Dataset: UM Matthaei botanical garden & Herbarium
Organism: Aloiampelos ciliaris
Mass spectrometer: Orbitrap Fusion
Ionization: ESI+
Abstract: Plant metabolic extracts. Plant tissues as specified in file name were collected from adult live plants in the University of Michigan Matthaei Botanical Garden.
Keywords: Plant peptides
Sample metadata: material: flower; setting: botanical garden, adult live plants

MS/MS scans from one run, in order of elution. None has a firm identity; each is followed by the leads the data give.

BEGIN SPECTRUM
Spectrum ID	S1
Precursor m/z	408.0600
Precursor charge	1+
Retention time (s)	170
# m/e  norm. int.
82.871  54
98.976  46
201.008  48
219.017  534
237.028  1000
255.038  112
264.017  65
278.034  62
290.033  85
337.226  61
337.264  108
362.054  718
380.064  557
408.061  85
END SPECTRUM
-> Precursor loses CO to 380.064, CH2O2 to 362.054. Formula candidates: C14H18NO11S+, score 0.53. Assuming C14H18NO11S+: peaks explained: 380.064 C13H18NO10S+, 362.054 C13H16NO9S+, 290.033 C10H12NO7S+, 278.034 C9H12NO7S+, 264.017 C8H10NO7S+, 219.017 C4H11O8S+, 98.976 H3O4S+.

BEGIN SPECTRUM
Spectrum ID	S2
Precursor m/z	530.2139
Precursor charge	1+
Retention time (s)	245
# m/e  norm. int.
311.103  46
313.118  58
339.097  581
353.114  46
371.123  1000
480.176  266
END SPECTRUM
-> Best ion formula, uncertain: C29H33NNaO7+. This ion alone may not settle the call.

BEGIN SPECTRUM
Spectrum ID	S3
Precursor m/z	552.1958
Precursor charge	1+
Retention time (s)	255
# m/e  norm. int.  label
228.063  195
239.863  83
317.090  178
362.087  218  C21H16NO3S+ (C11H14N2O lost)
369.140  99
458.168  453  C30H24N3S+ (C2H6O4 lost)
460.946  84
490.015  104
502.158  1000  C31H24N3O2S+ (CH6O2 lost)
534.183  294  C32H28N3O3S+ (H2O lost)
552.198  112  C32H30N3O4S+ precursor
END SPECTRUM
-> Best ion formula, uncertain: C32H30N3O4S+.
Ranked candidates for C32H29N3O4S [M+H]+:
Cc1cc(C(O)(c2ccc(Nc3ccccc3)cc2)c2ccc(Nc3ccc(S(=O)(=O)O)cc3)cc2)ccc1N 39%
other 61%

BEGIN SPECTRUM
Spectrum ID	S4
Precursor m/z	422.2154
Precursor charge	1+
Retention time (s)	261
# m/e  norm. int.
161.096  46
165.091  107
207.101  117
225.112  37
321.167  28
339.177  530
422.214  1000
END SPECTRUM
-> Formula candidates: C20H33NNaO7+, score 0.45.

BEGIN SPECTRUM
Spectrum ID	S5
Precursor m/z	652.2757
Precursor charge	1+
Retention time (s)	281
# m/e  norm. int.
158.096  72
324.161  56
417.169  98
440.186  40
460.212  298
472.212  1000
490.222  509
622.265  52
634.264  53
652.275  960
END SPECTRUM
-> Precursor loses C6H10O5 to 490.222, C6H12O6 to 472.212. Formula candidates: C35H42NO11+, score 0.72. Assuming C35H42NO11+: main product ions: 634.264 C35H40NO10+, 622.265 C34H40NO10+, 490.222 C29H32NO6+, 472.212 C29H30NO5+, 460.212 C28H30NO5+, 440.186 C28H26NO4+, 417.169 C26H25O5+, 324.161 C20H22NO3+, 158.096 C11H12N+.

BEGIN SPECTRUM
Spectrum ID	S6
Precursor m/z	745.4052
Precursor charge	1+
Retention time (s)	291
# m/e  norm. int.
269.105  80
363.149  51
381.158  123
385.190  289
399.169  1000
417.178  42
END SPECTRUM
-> Best ion formula, uncertain: C33H62NO17+. What was isolated is the M+1 isotope of that ion.

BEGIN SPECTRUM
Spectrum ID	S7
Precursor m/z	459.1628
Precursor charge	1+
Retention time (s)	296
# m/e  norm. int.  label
121.956  54
133.101  52  C10H13+
143.921  52
171.022  52
232.070  922  C11H13NaO4+•
239.892  55
297.165  62
337.161  72
337.195  118
405.908  54
459.162  1000  C22H28NaO9+ precursor
END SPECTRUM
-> Best ion formula, uncertain: C22H28NaO9+.
Ranked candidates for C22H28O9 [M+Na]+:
COc1cc(C(O)C(CO)Oc2c(OC)cc(C=CCO)cc2OC)cc(OC)c1O 12%
COc1cc(CC2CO2)cc(OC)c1OC(C)C(O)c1cc(OC)c(OC)c(O)c1O (in silico) 8%
other 80%

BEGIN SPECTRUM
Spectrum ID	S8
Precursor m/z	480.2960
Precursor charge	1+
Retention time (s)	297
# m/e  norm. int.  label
137.060  379  C8H9O2+
137.096  41  C9H13O+
149.096  54  C10H13O+
165.091  59  C10H13O2+
173.117  38  C9H17O3+
235.133  56  C14H19O3+
247.133  49  C15H19O3+
273.150  90  C17H21O3+
273.184  142  C18H25O2+
290.174  79  C17H24NO3+ (C9H18O4 lost)
291.195  785  C18H27O3+ (C8H15NO4 lost)
309.206  475  C18H29O4+ (C8H13NO3 lost)
337.199  68
409.235  43
427.247  101  C26H35O5+ (2 H2O + NH3 lost)
445.257  141  C26H37O6+ (H2O + NH3 lost)
462.281  37
480.296  1000  C26H42NO7+ precursor
END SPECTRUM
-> Best ion formula, uncertain: C26H42NO7+. This ion alone may not settle the call.

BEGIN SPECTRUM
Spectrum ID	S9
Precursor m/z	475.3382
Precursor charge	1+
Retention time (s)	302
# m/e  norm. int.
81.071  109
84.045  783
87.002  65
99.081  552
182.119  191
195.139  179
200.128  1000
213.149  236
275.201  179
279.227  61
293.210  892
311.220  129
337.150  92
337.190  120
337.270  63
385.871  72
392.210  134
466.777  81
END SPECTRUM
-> Low-mass fragments fit 99.081 C6H11O+, 84.045 C4H6NO+, 81.071 C6H9+.

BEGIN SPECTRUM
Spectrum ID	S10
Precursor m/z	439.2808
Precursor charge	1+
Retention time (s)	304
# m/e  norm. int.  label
81.071  94  C6H9+
83.061  126  C4H7N2+
83.086  100  C6H11+
84.045  268  C4H6NO+
95.086  73  C7H11+
101.071  262  C4H9N2O+
102.056  177  C4H8NO2+
129.066  1000  C5H9N2O2+
130.050  834  C5H8NO3+
147.076  901  C5H11N2O3+
147.117  107  C11H15+
163.112  71  C11H15O+
247.204  75
257.191  161  C18H25O+ (C5H14N2O5 lost)
275.200  722  C18H27O2+ (C5H12N2O4 lost)
292.228  171  C18H30NO2+ (C5H9NO4 lost)
337.153  102  C17H23NO6+•
404.246  99
END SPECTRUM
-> Best ion formula, uncertain: C23H39N2O6+. This ion alone may not settle the call.

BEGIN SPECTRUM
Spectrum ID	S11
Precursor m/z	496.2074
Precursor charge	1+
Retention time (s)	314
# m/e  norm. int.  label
77.066  42
299.104  55  C16H15N2O4+ (C10H15NO3 lost)
311.102  46  C17H15N2O4+ (C9H15NO3 lost)
321.088  73  C18H13N2O4+ (C8H17NO3 lost)
337.143  43  C21H21O4+ (C5H9N3O3 lost)
337.179  80
339.098  497  C18H15N2O5+ (C8H15NO2 lost)
353.114  98  C19H17N2O5+ (C7H13NO2 lost)
371.123  1000  C19H19N2O6+ (C7H11NO lost)
464.180  114
END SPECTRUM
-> Best ion formula, uncertain: C26H30N3O7+. This ion alone may not settle the call.
